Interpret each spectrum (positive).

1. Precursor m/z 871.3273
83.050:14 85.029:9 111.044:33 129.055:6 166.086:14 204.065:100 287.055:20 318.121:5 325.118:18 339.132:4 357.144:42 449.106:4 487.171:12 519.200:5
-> Fragments with one fitting formula: 129.055 C6H9O3+, 111.044 C6H7O2+, 85.029 C4H5O2+, 83.050 C5H7O+. Retention time: 4.4 min.

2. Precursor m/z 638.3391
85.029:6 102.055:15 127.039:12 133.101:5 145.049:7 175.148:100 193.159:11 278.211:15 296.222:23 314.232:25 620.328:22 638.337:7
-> Losses from the precursor: H2O to 620.328, C12H20O10 to 314.232. Candidate ion formulas, none certain: C29H52NO14+, score 0.81. If right, neutral C29H51NO14, [M+H]+. Under C29H52NO14+: peaks explained: 620.328 C29H50NO13+, 314.232 C17H32NO4+, 296.222 C17H30NO3+, 278.211 C17H28NO2+, 193.159 C13H21O+, 175.148 C13H19+, 145.049 C6H9O4+, 133.101 C10H13+, 127.039 C6H7O3+, 102.055 C4H8NO2+, 85.029 C4H5O2+. Retention time: 4.5 min.

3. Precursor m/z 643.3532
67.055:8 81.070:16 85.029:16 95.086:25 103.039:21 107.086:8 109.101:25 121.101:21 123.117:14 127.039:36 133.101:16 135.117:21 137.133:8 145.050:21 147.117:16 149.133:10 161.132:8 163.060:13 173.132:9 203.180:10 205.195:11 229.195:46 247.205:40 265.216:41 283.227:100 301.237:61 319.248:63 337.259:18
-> Losses from the precursor: C12H20O10 to 319.248. Candidate ion formulas, none certain: C29H55O15+, score 0.86. If right, neutral C29H54O15, [M+H]+. Under C29H55O15+: assigned ions: 337.259 C17H37O6+, 319.248 C17H35O5+, 301.237 C17H33O4+, 283.227 C17H31O3+, 265.216 C17H29O2+, 247.205 C17H27O+, 229.195 C17H25+, 205.195 C15H25+, 203.180 C15H23+, 173.132 C13H17+, 163.060 C6H11O5+, 161.132 C12H17+, 149.133 C11H17+, 147.117 C11H15+, 145.050 C6H9O4+, 137.133 C10H17+, 135.117 C10H15+, 133.101 C10H13+, 127.039 C6H7O3+, 123.117 C9H15+, 121.101 C9H13+, 109.101 C8H13+, 107.086 C8H11+, 103.039 C4H7O3+, 95.086 C7H11+, 85.029 C4H5O2+, 81.070 C6H9+, 67.055 C5H7+. Retention time: 4.5 min.

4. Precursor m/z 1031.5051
85.029:33[C4H5O2+] 97.029:7[C5H5O2+] 113.024:7[C5H5O3+] 115.075:5[C6H11O2+] 127.039:4[C6H7O3+] 129.055:17[C6H9O3+] 145.050:5[C6H9O4+] 147.065:8[C6H11O4+] 167.106:6[C10H15O2+] 251.179:35[C19H23+] 269.190:100[C19H25O+] 281.226:8[C21H29+] 287.200:48[C19H27O2+] 299.238:5[C21H31O+] 395.296:5[C27H39O2+] 411.288:8[C27H39O3+] 413.306:7[C27H41O3+]
-> Tentatively Ruscoside, C=C(CCC1(O)OC2CC3C4CC=C5CC(OC6OCC(O)C(O)C6OC6OC(C)C(O)C(OC7OC(CO)C(O)C(O)C7O)C6O)CC(O)C5(C)C4CCC3(C)C2C1C)COC1OC(CO)C(O)C(O)C1O or a related isomer (C50H80O23, [M+H-H2O]+). Class: Steroids and steroid derivatives. Retention time: 4.5 min.

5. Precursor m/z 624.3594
85.029:10[C4H5O2+] 102.055:10[C4H8NO2+] 103.039:7[C4H7O3+] 109.029:4[C6H5O2+] 127.039:20[C6H7O3+] 145.050:11[C6H9O4+] 187.060:4[C8H11O5+] 240.232:4[C15H30NO+] 264.232:6[C17H30NO+] 282.242:17[C17H32NO2+] 300.253:43[C17H34NO3+] 318.264:77[C17H36NO4+] 360.274:6[C19H38NO5+] 606.347:6[C29H52NO12+ (H2O lost)] 624.358:100[C29H54NO13+ precursor]
-> Ion C29H54NO13+, likely [M+H]+ of C29H53NO13; structure open. Class: Saccharolipids. Retention time: 4.6 min.

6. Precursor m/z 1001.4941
71.050:13[C4H7O+] 73.029:6[C3H5O2+] 85.029:39[C4H5O2+] 97.029:17[C5H5O2+] 115.039:15[C5H7O3+] 127.039:5[C6H7O3+] 129.055:18[C6H9O3+] 147.065:9[C6H11O4+] 165.091:6[C10H13O2+] 225.076:12[C11H13O5+] 243.086:5[C11H15O6+] 251.179:36[C19H23+] 269.190:100[C19H25O+] 279.107:7[C11H19O8+] 287.171:5 287.200:58[C19H27O2+] 393.278:8[C27H37O2+] 411.289:10[C27H39O3+] 419.244:6[C24H35O6+] 429.301:6[C27H41O4+] 746.375:5
-> Ion C49H77O21+, likely [M+H]+ of C49H76O21; structure open. Class: Steroids and steroid derivatives. Retention time: 4.6 min.

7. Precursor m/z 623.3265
95.086:5[C7H11+] 102.055:7 103.039:15[C4H7O3+] 109.028:5[C6H5O2+] 109.101:5[C8H13+] 121.102:6[C9H13+] 127.039:32[C6H7O3+] 133.101:4[C10H13+] 145.049:28[C6H9O4+] 163.060:27[C6H11O5+] 187.060:5[C8H11O5+] 189.164:4[C14H21+] 203.179:6[C15H23+] 205.070:4[C8H13O6+] 217.195:4[C16H25+] 221.190:4[C15H25O+] 227.179:7[C17H23+] 245.189:8[C17H25O+] 263.200:100[C17H27O2+] 281.211:88[C17H29O3+] 299.221:43[C17H31O4+] 307.102:8[C12H19O9+] 315.086:5[C17H15O6+] 449.255:9 467.264:11 533.274:6[C29H41O9+ (H10O5 lost)] 551.284:10[C29H43O10+ (H8O4 lost)] 569.294:5[C29H45O11+ (3 H2O lost)]
-> Ion C29H51O14+, likely [M+H]+ of C29H50O14; structure open. Retention time: 4.6 min.

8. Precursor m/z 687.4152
69.071:25[C5H9+] 81.070:11[C6H9+] 85.065:4[C5H9O+] 95.086:11[C7H11+] 97.102:4[C7H13+] 99.081:7[C6H11O+] 109.102:8[C8H13+] 111.117:35[C8H15+] 121.101:6[C9H13+] 123.117:15[C9H15+] 127.112:4[C8H15O+] 137.133:9[C10H17+] 139.112:43[C9H15O+] 149.132:14[C11H17+] 153.127:9[C10H17O+] 157.122:10[C9H17O2+] 167.143:5[C11H19O+] 171.138:14[C10H19O2+] 189.148:6[C10H21O3+] 279.265:7 291.268:22[C20H35O+] 297.279:35[C19H37O2+] 309.279:100[C20H37O2+] 315.289:13[C19H39O3+] 327.289:11[C20H39O3+] 345.299:18[C20H41O4+]
-> Best ion formula, uncertain: C32H63O15+. Retention time: 4.7 min.

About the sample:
Sample origin: Arisaema triphyllum
Acquired on: Orbitrap Fusion
Material: leaf
Setting: botanical garden, adult live plants
Project: UM Matthaei botanical garden & Herbarium
